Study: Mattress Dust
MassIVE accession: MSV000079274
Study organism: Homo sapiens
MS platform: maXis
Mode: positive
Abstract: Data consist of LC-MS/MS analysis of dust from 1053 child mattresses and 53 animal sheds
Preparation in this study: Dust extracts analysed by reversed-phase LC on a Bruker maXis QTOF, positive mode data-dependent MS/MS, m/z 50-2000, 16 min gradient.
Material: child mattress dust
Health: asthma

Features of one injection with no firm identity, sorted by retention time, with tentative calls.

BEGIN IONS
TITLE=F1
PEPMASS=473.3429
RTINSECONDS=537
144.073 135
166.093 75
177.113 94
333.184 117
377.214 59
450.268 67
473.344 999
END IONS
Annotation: Ion formula C24H50NaO7+; adduct and structure open. Another ion of the same compound would help confirm this.

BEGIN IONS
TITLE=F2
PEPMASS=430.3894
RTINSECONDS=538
311.295 999 C20H39O2+
312.298 235
313.302 28
430.387 87 precursor
END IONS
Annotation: [M]+ of C25H52NO4; a weak lead is bis(2-hydroxyethyl)-methyl-(2-octadecanoyloxyethyl)azanium, CCCCCCCCCCCCCCCCCC(=O)OCC[N+](C)(CCO)CCO or something close to it. Confidence 0.62.
Chance of each structure: bis(2-hydroxyethyl)-methyl-(2-octadecanoyloxyethyl)azanium, CCCCCCCCCCCCCCCCCC(=O)OCC[N+](C)(CCO)CCO as [M]+: 62%; 2-(2-prop-2-enoxyethoxy)ethyl octadecanoate, C=CCOCCOCCOC(=O)CCCCCCCCCCCCCCCCC as [M+NH4]+: 4%; 2-[2-[2-(methylamino)ethoxy]ethoxy]ethyl octadecanoate, CCCCCCCCCCCCCCCCCC(=O)OCCOCCOCCNC as [M+H]+: 3%; something else: 31%

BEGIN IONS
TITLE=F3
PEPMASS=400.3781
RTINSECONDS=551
95.083 21
311.294 999 C20H39O2+ (C4H11NO lost)
312.297 249
313.297 21
400.378 105 precursor
END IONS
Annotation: [M]+ of C24H50NO3; a weak lead is 2-hydroxyethyl-dimethyl-(2-octadecanoyloxyethyl)azanium, CCCCCCCCCCCCCCCCCC(=O)OCC[N+](C)(C)CCO or something close to it. Confidence 0.59.
Chance of each structure for C24H50NO3 [M]+: 2-hydroxyethyl-dimethyl-(2-octadecanoyloxyethyl)azanium, CCCCCCCCCCCCCCCCCC(=O)OCC[N+](C)(C)CCO: 59%; something else: 41%

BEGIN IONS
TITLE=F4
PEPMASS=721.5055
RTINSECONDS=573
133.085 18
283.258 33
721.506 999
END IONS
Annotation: Ion formula probably C36H74NaO12+. Another ion of the same compound would help confirm this.

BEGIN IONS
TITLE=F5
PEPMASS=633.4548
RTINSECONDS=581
133.086 60
144.077 39
166.092 32
177.114 40
188.103 30
333.193 40
377.218 34 C16H34NaO8+
599.877 25
633.455 999 precursor
END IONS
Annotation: Ion C32H66NaO10+, likely [M+Na]+ of C32H66O10; structure open. Likely class: Organooxygen compounds. Another ion of the same compound would help confirm this. Confidence 0.84.

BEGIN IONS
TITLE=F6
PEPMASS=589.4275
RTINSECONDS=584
133.090 34
144.077 46
289.157 37 C21H21O+
555.354 37
589.427 999 precursor
END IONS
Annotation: Ion formula probably C32H61O9+. This scan alone may not settle the call. Confidence 0.78.
Chance of each structure for C32H60O9 [M+H]+: C=C(C)C(=O)OCCOCCOCCOCCOCCOCCOC(=O)CCCCCCCCCCCCCCC: 16%; something else: 84%

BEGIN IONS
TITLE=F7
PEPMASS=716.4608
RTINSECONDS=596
102.066 13
133.087 36
144.077 56
166.092 58
177.113 37
188.103 19
210.119 20
221.138 16
232.129 19
289.154 16
311.293 45 C20H39O2+
312.299 20
333.190 14
377.216 28
393.211 13
421.240 27 C20H37O9+
714.481 13
716.460 999 precursor
END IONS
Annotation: Ion formula probably C34H70NO12S+. This scan alone may not settle the call. Confidence 0.77.

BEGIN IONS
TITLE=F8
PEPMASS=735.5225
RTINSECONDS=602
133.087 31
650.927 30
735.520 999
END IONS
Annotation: Ion C37H76NaO12+, likely [M+Na]+ of C37H76O12; structure open. Likely class: Organooxygen compounds. Another ion of the same compound would help confirm this. Confidence 0.87.

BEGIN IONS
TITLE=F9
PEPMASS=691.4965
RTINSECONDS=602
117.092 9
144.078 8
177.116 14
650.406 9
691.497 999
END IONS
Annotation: Ion formula probably C35H72NaO11+. Another ion of the same compound would help confirm this.

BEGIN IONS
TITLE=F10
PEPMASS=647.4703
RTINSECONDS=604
133.088 12
144.076 7
166.090 8
177.113 9
311.292 15 C20H39O2+
377.214 7 C16H34NaO8+
647.471 999 precursor
END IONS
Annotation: Ion C33H68NaO10+, likely [M+Na]+ of C33H68O10; structure open. This scan alone may not settle the call. Confidence 0.72.
Chance of each structure for C33H68O10 [M+Na]+: CCCCCCCCCCCCCCCOCCOCCOCCOCCOCCOCCOCCOCCOCCO: 17%; CCCCCCCCCCCCOCC(C)OCC(C)OCC(C)OCCOCCOCCOCCOCCOCCO: 7%; CCCCCCCCCCCCCOCCOCCOCCOCCOCCOCCOCCOCCOCCOCC: 6%; something else: 70%

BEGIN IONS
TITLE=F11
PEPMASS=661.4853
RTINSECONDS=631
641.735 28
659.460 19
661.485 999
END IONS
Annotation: Ion formula C34H70NaO10+; adduct and structure open. Another ion of the same compound would help confirm this.

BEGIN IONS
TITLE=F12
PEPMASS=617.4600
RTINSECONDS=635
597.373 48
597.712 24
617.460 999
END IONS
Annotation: Ion formula C32H66NaO9+; adduct and structure open. Another ion of the same compound would help confirm this.

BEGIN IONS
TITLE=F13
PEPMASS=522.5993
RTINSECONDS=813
270.318 46 C18H40N+
298.347 31 C20H44N+
522.599 999 precursor
END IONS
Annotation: Ion formula C36H76N+; adduct and structure open. Likely class: Organonitrogen compounds. Confidence 1.00.

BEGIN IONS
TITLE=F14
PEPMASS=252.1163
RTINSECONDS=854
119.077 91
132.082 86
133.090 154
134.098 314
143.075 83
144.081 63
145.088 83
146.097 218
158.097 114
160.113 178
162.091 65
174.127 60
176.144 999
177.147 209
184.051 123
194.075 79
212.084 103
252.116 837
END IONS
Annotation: Tentative formulas, best first: C12H18N3OS+ (score 0.29, explains 89%).

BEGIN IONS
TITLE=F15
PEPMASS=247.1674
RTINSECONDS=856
107.061 98 C6H7N2+
124.088 999 C6H10N3+
125.091 48
148.087 417 C8H10N3+ (C4H9N3 lost)
149.089 32
165.114 180 C8H13N4+ (C4H6N2 lost)
166.118 31
189.113 75 C10H13N4+ (C2H6N2 lost)
206.140 26
230.139 23
END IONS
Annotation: Ion formula probably C12H19N6+. Confidence 0.74.
